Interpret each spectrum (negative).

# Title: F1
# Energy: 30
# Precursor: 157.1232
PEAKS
#1 [59.0138, 100%] "C2H3O2-"
#2 [60.0171, 3%]
#3 [98.9390, 2%]
#4 [100.9336, 30%]
#5 [113.0973, 3%]
#6 [113.9262, 5%]
#7 [115.9206, 50%]
#8 [116.9288, 3%]
#9 [154.9469, 2%]
#10 [157.1232, 71%] "C9H17O2- precursor"
$$$$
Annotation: C9H17O2-; most likely C9H18O2 as [M-H]-. No structure assigned. (p = 0.75) The spectrum may be mixed. RT = 4.9 min

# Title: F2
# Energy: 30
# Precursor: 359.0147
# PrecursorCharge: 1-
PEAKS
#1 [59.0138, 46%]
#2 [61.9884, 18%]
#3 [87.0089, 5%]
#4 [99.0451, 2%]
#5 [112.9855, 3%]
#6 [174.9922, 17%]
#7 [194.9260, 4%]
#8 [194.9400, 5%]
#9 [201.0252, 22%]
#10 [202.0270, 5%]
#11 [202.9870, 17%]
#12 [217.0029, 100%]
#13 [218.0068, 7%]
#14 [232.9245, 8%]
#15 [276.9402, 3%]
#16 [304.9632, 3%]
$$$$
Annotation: Small ions: 87.0089 C3H3O3-, 59.0138 C2H3O2-. RT = 6.9 min

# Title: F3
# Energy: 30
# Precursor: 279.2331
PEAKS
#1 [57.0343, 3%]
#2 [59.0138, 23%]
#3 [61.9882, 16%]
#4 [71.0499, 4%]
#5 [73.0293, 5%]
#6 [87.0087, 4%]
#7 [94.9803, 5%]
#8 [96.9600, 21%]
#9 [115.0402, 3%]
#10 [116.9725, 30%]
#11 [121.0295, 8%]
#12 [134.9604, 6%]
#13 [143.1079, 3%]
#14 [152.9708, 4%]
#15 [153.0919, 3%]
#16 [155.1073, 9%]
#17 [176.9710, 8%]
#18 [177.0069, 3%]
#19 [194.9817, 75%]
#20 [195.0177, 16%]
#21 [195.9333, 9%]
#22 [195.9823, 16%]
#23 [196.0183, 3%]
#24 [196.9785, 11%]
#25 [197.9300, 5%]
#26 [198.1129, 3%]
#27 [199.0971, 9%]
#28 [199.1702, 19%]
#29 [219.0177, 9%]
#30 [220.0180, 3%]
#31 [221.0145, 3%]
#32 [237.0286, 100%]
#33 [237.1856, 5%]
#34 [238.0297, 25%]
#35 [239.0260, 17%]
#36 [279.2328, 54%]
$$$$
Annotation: Best ion formula, uncertain: C18H31O2-. Much of the strong signal is not assigned to this ion. RT = 12.4 min

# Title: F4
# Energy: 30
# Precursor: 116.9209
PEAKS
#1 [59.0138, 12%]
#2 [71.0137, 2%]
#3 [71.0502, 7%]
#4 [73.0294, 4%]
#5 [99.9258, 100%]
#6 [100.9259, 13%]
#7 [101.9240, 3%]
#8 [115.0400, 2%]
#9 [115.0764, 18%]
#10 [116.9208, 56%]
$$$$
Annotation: Unassigned. The spectrum may be mixed. RT = 12.6 min

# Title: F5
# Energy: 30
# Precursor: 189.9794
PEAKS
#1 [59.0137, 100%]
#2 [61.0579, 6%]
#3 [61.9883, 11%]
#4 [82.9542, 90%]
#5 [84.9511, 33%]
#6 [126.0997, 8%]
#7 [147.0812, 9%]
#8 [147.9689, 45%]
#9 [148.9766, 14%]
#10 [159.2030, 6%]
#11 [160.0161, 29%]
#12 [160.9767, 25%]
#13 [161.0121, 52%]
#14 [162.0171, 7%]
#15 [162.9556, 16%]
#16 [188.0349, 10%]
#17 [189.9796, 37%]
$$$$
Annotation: Reads as inorganic or metal-containing ion. (p = 0.80). RT = 13.7 min

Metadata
Mass spectrometer: Thermo Q Exactive Orbitrap
Preparation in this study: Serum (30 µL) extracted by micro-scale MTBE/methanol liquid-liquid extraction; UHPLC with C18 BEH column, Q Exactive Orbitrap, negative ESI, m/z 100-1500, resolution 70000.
Run type: pooled QC
This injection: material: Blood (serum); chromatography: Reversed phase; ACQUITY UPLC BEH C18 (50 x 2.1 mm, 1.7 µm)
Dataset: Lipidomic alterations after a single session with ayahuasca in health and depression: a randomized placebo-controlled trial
